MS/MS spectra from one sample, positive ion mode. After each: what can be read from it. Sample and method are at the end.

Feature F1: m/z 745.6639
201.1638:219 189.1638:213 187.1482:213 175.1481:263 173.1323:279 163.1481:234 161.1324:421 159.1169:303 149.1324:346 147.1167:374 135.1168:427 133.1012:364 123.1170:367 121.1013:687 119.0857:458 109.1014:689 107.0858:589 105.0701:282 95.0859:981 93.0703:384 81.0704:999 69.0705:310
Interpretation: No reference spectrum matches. No formula scored well. Low-mass fragments fit 173.1323 C13H17+, 163.1481 C12H19+, 161.1324 C12H17+, 159.1169 C12H15+, 149.1324 C11H17+, 147.1167 C11H15+, 123.1170 C9H15+, 119.0857 C9H11+, 109.1014 C8H13+, 107.0858 C8H11+, 105.0701 C8H9+, 95.0859 C7H11+, 93.0703 C7H9+, 81.0704 C6H9+, 69.0705 C5H9+. Eluted at 10.4 min.

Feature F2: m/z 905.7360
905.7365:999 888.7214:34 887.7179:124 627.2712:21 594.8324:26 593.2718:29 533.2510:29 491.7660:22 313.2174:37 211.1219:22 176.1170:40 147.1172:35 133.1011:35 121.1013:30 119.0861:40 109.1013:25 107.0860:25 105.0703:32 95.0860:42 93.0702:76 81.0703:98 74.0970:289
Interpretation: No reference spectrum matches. No formula scored well. Low-mass fragments fit 147.1172 C11H15+, 119.0861 C9H11+, 109.1013 C8H13+, 107.0860 C8H11+, 105.0703 C8H9+, 95.0860 C7H11+, 93.0702 C7H9+, 81.0703 C6H9+. Eluted at 10.0 min.

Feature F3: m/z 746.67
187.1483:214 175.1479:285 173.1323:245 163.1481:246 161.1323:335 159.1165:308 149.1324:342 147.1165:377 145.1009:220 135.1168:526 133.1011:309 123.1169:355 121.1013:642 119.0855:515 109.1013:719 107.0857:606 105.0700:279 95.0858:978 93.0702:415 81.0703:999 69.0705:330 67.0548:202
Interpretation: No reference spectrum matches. No formula scored well. Low-mass fragments fit 173.1323 C13H17+, 163.1481 C12H19+, 161.1323 C12H17+, 159.1165 C12H15+, 149.1324 C11H17+, 147.1165 C11H15+, 145.1009 C11H13+, 123.1169 C9H15+, 119.0855 C9H11+, 109.1013 C8H13+, 107.0857 C8H11+, 105.0700 C8H9+, 95.0858 C7H11+, 93.0702 C7H9+, 81.0703 C6H9+, 69.0705 C5H9+, 67.0548 C5H7+. Eluted at 10.4 min.

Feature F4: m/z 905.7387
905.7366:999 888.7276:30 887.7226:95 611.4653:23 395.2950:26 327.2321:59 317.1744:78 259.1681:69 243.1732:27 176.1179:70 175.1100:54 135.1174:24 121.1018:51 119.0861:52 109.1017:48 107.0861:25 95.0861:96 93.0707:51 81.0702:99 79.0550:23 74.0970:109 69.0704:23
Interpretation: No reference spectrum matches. No formula scored well. Low-mass fragments fit 119.0861 C9H11+, 109.1017 C8H13+, 107.0861 C8H11+, 95.0861 C7H11+, 81.0702 C6H9+, 74.0970 C4H12N+, 69.0704 C5H9+. Eluted at 10.4 min.

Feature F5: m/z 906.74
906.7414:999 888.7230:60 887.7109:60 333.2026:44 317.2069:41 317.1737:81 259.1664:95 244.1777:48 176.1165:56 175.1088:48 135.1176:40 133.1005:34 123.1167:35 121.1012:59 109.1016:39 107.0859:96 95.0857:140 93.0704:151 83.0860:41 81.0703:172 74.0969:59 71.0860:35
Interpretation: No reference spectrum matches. No formula scored well. Low-mass fragments fit 123.1167 C9H15+, 109.1016 C8H13+, 107.0859 C8H11+, 95.0857 C7H11+, 93.0704 C7H9+, 83.0860 C6H11+, 81.0703 C6H9+, 74.0969 C4H12N+, 71.0860 C5H11+. Eluted at 10.4 min.

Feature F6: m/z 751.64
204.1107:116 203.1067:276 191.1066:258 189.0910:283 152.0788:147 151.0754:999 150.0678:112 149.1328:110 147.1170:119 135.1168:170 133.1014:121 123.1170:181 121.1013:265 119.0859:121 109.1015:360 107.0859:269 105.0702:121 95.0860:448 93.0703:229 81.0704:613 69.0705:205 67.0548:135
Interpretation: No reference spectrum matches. No formula scored well. Low-mass fragments fit 149.1328 C11H17+, 147.1170 C11H15+, 123.1170 C9H15+, 119.0859 C9H11+, 109.1015 C8H13+, 107.0859 C8H11+, 105.0702 C8H9+, 95.0860 C7H11+, 93.0703 C7H9+, 81.0704 C6H9+, 69.0705 C5H9+. Eluted at 9.8 min.

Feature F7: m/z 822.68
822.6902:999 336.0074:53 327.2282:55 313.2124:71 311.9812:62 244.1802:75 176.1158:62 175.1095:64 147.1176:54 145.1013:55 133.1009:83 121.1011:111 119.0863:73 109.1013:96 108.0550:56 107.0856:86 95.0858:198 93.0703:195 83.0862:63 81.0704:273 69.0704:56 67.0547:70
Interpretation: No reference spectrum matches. No formula scored well. Low-mass fragments fit 145.1013 C11H13+, 109.1013 C8H13+, 107.0856 C8H11+, 95.0858 C7H11+, 93.0703 C7H9+, 81.0704 C6H9+, 69.0704 C5H9+, 67.0547 C5H7+. Eluted at 10.8 min.

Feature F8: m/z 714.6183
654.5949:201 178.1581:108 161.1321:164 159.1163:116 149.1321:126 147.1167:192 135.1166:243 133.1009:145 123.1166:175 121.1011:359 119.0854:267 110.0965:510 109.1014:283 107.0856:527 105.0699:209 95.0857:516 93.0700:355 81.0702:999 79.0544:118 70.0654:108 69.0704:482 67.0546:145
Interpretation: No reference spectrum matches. No formula scored well. Low-mass fragments fit 161.1321 C12H17+, 149.1321 C11H17+, 147.1167 C11H15+, 123.1166 C9H15+, 119.0854 C9H11+, 110.0965 C7H12N+, 109.1014 C8H13+, 107.0856 C8H11+, 105.0699 C8H9+, 95.0857 C7H11+, 93.0700 C7H9+, 81.0702 C6H9+, 79.0544 C6H7+, 70.0654 C4H8N+, 69.0704 C5H9+, 67.0546 C5H7+. Eluted at 10.5 min.

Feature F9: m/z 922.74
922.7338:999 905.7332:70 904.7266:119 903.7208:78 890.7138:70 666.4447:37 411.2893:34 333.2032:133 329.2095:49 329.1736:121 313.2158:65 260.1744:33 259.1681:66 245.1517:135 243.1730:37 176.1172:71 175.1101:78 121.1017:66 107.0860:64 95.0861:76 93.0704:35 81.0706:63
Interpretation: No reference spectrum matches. No formula scored well. Low-mass fragments fit 107.0860 C8H11+, 95.0861 C7H11+, 93.0704 C7H9+. Eluted at 9.9 min.

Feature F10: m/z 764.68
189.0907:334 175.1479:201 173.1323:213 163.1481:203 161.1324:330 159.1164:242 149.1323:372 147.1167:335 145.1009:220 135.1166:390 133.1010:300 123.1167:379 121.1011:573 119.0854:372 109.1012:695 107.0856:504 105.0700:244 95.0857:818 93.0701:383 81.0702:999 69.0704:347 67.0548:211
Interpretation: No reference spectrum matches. No formula scored well. Low-mass fragments fit 173.1323 C13H17+, 163.1481 C12H19+, 161.1324 C12H17+, 159.1164 C12H15+, 149.1323 C11H17+, 147.1167 C11H15+, 145.1009 C11H13+, 123.1167 C9H15+, 119.0854 C9H11+, 109.1012 C8H13+, 107.0856 C8H11+, 105.0700 C8H9+, 95.0857 C7H11+, 93.0701 C7H9+, 81.0702 C6H9+, 69.0704 C5H9+, 67.0548 C5H7+. Eluted at 10.8 min.

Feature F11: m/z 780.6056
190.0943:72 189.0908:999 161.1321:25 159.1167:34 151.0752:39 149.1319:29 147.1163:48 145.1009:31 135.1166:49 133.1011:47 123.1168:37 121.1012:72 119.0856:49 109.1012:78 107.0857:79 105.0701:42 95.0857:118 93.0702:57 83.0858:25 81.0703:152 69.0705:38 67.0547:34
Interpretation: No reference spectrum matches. No formula scored well. Low-mass fragments fit 109.1012 C8H13+, 107.0857 C8H11+, 95.0857 C7H11+, 93.0702 C7H9+, 81.0703 C6H9+. Eluted at 10.8 min.

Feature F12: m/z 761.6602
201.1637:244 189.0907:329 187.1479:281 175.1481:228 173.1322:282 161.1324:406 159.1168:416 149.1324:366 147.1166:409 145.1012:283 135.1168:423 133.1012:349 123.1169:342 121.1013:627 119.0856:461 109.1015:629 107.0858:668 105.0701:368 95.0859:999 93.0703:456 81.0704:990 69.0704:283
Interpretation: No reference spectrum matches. No formula scored well. Low-mass fragments fit 173.1322 C13H17+, 161.1324 C12H17+, 159.1168 C12H15+, 149.1324 C11H17+, 147.1166 C11H15+, 145.1012 C11H13+, 123.1169 C9H15+, 119.0856 C9H11+, 109.1015 C8H13+, 107.0858 C8H11+, 105.0701 C8H9+, 95.0859 C7H11+, 93.0703 C7H9+, 81.0704 C6H9+, 69.0704 C5H9+. Eluted at 9.9 min.

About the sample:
Sample origin: Euphorbiaceae
MS platform: Q-Exactive Plus
Preparation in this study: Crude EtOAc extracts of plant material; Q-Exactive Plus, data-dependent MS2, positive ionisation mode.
Extract: ethyl acetate
Method: Q-Exactive Plus, ddMS2, positive mode
Setting: New Caledonia
Material: plant crude extract
Study: New Caledonian Euphorbiaceae part1
